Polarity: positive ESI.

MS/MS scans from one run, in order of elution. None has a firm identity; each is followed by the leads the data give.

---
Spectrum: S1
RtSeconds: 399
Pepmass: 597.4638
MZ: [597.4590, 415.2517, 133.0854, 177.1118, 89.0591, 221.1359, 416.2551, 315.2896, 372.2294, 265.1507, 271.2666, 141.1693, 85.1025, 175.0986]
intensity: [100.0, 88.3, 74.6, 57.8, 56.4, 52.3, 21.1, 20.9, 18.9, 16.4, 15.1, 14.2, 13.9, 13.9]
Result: Low-mass fragments fit 89.0591 C4H9O2+.

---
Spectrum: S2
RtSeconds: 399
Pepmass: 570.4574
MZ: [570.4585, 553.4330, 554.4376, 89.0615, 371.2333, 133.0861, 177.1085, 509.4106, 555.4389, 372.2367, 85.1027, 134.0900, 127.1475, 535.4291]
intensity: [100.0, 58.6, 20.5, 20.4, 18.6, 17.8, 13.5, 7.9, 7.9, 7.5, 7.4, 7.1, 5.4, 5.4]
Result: Composition C29H64NO9+; not identified further. A better scan would help confirm this.

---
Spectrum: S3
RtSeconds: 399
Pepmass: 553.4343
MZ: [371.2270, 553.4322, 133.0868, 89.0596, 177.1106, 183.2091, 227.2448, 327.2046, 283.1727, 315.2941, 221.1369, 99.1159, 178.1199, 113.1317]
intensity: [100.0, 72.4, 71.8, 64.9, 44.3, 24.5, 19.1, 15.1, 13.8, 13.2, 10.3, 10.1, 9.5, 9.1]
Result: Low-mass fragments fit 113.1317 C8H17+, 99.1159 C7H15+, 89.0596 C4H9O2+.

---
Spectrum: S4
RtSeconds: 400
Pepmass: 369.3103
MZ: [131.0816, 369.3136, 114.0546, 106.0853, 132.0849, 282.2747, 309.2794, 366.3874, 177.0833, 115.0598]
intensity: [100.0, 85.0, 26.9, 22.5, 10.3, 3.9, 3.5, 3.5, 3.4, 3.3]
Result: Tentative formulas, best first: C21H41N2O3+, score 0.46. Low-mass fragments fit 131.0816 C5H11N2O2+, 114.0546 C5H8NO2+, 106.0853 C4H12NO2+.

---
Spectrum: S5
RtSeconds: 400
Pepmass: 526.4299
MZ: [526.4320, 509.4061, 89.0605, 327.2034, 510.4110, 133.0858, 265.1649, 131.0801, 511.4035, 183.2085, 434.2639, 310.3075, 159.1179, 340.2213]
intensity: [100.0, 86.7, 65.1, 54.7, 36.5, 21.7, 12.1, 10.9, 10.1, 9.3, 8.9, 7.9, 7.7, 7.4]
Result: Ion C27H60NO8+, likely [M+NH4]+ of C27H56O8; structure open. Class: Organooxygen compounds. A better scan would help confirm this.
Peak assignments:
m/z 526.4320 C27H60NO8+ precursor
m/z 509.4061 C27H57O8+ (NH3 lost)
m/z 265.1649 C12H25O6+

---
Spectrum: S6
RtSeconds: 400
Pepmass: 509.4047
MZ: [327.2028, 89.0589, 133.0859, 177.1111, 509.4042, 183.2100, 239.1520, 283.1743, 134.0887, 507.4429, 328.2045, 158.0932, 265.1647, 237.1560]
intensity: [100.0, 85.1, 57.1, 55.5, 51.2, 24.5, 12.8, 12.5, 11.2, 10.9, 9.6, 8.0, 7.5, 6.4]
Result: Ion C27H57O8+, likely [M+H]+ of C27H56O8; structure open.
Peak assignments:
m/z 509.4042 C27H57O8+ precursor
m/z 283.1743 C12H27O7+
m/z 265.1647 C12H25O6+
m/z 183.2100 C13H27+
Chance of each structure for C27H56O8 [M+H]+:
CCCCCCCCCCCCCOCCOCCOCCOCCOCCOCCOCCO, p=0.27
CC(C)CCCCCCCCCCOCCOCCOCCOCCOCCOCCOCCO, p=0.11
none of these, p=0.62

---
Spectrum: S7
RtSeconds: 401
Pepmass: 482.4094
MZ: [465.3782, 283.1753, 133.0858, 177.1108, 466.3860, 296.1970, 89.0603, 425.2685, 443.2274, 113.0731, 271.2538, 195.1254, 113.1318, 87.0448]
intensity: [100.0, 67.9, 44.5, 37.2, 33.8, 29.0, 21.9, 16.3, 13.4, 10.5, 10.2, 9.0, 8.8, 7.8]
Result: Low-mass fragments fit 133.0858 C6H13O3+, 113.1318 C8H17+.

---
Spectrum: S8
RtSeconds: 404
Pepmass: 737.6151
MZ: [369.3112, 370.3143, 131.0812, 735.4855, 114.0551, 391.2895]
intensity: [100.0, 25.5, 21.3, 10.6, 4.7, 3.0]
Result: Tentative composition C42H81N4O6+.
Peak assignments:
m/z 369.3112 C21H41N2O3+
m/z 131.0812 C5H11N2O2+
m/z 114.0551 C5H8NO2+

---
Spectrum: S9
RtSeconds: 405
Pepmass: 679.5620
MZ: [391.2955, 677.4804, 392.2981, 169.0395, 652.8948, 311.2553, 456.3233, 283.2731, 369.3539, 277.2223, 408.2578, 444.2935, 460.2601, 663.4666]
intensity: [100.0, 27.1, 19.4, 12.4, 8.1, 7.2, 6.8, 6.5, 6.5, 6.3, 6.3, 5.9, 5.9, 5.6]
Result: Tentative composition C40H75N2O6+.
Peak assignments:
m/z 391.2955 C23H39N2O3+
m/z 283.2731 C17H35N2O+

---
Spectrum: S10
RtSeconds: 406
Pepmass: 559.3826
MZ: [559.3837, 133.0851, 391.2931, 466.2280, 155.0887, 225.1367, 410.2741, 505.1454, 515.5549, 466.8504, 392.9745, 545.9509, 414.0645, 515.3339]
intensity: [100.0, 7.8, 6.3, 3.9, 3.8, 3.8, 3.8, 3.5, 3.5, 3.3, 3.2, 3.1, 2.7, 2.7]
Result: Tentative composition C28H56NaO9+. A better scan would help confirm this.

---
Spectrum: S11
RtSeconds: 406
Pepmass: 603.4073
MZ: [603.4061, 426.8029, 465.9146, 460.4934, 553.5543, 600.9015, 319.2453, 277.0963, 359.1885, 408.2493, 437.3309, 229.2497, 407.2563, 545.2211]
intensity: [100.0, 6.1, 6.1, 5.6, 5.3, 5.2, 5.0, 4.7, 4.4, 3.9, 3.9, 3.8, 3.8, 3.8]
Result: Tentative composition C30H60NaO10+. This ion alone may not settle the call.

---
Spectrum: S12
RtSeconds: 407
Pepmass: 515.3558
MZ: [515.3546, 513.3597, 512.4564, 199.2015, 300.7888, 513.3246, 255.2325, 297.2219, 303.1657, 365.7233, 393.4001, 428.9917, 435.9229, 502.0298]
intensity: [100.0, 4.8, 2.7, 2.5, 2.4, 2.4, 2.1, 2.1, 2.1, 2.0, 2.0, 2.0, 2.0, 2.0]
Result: Tentative composition C26H52NaO8+. A better scan would help confirm this.

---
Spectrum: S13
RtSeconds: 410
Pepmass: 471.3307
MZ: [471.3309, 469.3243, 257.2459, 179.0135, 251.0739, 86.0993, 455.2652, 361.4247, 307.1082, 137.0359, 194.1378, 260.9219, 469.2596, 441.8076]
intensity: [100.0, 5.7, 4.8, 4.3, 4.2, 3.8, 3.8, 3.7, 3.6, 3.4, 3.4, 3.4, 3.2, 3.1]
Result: Tentative composition C24H48NaO7+. This ion alone may not settle the call.

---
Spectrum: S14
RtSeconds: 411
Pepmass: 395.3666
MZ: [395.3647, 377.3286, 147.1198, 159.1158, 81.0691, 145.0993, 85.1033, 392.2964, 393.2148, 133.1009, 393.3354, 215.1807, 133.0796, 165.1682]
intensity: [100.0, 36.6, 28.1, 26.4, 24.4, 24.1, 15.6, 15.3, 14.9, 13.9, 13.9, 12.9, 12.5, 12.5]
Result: Composition C29H47+; not identified further. A better scan would help confirm this. Some main peaks are unassigned, so the spectrum may be mixed.

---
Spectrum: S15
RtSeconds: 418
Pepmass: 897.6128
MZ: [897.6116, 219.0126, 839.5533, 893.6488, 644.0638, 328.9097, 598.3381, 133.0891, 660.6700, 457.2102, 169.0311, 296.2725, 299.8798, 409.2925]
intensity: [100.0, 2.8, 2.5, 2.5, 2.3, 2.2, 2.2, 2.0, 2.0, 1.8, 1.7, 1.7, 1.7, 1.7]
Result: Tentative composition C44H90NaO16+. This ion alone may not settle the call.

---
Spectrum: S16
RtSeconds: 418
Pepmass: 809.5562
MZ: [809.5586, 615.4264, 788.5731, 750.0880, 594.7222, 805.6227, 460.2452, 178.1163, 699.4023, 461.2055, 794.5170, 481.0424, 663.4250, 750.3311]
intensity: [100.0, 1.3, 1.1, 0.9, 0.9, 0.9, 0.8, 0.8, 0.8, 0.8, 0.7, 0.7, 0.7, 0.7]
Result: Tentative composition C40H82NaO14+. This ion alone may not settle the call.

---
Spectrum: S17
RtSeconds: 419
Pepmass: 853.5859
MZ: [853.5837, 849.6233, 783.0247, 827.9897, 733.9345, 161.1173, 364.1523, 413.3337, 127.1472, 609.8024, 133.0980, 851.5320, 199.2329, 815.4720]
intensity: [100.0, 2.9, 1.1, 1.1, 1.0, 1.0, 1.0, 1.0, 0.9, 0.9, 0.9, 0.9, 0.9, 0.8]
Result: Tentative composition C42H86NaO15+. This ion alone may not settle the call.

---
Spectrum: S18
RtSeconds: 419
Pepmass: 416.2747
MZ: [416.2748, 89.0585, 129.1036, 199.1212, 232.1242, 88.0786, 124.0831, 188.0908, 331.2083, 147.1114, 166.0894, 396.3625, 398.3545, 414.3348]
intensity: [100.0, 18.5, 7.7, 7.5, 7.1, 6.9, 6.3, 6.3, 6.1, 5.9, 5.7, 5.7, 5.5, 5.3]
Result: No confident match or formula.

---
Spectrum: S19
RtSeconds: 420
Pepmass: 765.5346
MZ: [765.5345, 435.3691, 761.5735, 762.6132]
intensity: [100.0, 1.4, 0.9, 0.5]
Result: Tentative composition C38H78NaO13+. This ion alone may not settle the call.

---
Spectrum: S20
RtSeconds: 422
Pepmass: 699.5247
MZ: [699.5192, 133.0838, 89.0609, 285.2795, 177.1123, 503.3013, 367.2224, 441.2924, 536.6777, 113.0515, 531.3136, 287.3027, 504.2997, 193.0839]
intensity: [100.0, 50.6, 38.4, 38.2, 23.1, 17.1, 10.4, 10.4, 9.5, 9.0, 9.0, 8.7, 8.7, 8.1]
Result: Unassigned.

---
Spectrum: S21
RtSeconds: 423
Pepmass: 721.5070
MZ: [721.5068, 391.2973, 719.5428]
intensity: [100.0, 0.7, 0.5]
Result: Tentative composition C36H74NaO12+. This ion alone may not settle the call.

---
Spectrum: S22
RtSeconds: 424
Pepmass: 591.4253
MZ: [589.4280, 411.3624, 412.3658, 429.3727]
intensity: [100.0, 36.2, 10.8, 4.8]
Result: Ion C35H59O7+, likely [M+H]+ of C35H58O7; structure open. Some main peaks are unassigned, so the spectrum may be mixed.

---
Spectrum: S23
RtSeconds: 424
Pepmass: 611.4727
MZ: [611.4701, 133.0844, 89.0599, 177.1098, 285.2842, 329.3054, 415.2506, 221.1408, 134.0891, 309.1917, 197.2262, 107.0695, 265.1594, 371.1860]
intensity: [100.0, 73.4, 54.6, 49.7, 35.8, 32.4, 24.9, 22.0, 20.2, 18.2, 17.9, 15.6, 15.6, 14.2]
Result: Ion C32H67O10+, likely [M+H]+ of C32H66O10; structure open.

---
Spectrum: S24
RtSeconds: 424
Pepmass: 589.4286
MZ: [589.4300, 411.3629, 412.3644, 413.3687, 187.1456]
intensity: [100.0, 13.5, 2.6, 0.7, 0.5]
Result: Tentative composition C30H62NaO9+. This ion alone may not settle the call.

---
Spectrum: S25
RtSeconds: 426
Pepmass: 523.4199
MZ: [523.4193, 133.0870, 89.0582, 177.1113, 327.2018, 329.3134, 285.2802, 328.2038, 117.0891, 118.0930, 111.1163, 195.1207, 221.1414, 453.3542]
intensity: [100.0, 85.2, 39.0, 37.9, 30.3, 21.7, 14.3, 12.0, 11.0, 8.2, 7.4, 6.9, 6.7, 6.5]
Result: Tentative composition C28H59O8+. A better scan would help confirm this.

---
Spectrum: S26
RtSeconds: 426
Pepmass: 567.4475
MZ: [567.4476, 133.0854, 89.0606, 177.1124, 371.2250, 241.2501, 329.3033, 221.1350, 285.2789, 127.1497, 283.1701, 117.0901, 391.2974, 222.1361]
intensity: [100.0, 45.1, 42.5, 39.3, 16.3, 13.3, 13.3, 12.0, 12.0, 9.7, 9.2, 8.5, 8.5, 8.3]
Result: Tentative composition C30H63O9+. A better scan would help confirm this.

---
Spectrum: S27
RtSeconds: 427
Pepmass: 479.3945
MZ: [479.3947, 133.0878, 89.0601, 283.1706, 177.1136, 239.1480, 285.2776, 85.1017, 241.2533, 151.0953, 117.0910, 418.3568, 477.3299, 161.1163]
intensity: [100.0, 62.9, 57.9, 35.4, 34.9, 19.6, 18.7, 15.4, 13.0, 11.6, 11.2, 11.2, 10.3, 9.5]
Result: Tentative composition C26H55O7+. A better scan would help confirm this.

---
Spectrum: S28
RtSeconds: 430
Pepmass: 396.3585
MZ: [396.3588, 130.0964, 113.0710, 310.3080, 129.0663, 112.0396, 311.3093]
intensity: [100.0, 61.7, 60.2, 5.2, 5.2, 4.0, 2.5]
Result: Tentative composition C23H46N3O2+. A better scan would help confirm this.
Peak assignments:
m/z 396.3588 C23H46N3O2+ precursor
m/z 130.0964 C5H12N3O+
m/z 129.0663 C5H9N2O2+
m/z 113.0710 C5H9N2O+
m/z 112.0396 C5H6NO2+

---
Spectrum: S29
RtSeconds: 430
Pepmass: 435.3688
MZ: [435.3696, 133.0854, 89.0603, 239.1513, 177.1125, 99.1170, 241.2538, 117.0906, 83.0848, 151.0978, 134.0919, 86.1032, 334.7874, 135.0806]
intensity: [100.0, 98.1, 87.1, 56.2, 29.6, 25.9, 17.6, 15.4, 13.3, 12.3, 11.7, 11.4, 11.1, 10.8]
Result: Ion C24H51O6+, likely [M+H]+ of C24H50O6; structure open. A better scan would help confirm this.
Peak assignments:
m/z 435.3696 C24H51O6+ precursor
m/z 135.0806 C9H11O+
m/z 117.0906 C6H13O2+
m/z 99.1170 C7H15+
m/z 83.0848 C6H11+
Chance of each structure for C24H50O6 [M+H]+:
CCCCCCCCCCCCCCOCCOCCOCCOCCOCCO, p=0.34
CCCCCCCCOCCOCCOCCOCCOCCOCCCCCC, p=0.17
CCCCCCCCCCOCCOCCOCCOCCOCCOCCCC, p=0.04
CCCCCCCOCCOCCOCCOCCOCCOCCCCCCC, p=0.04
none of these, p=0.41
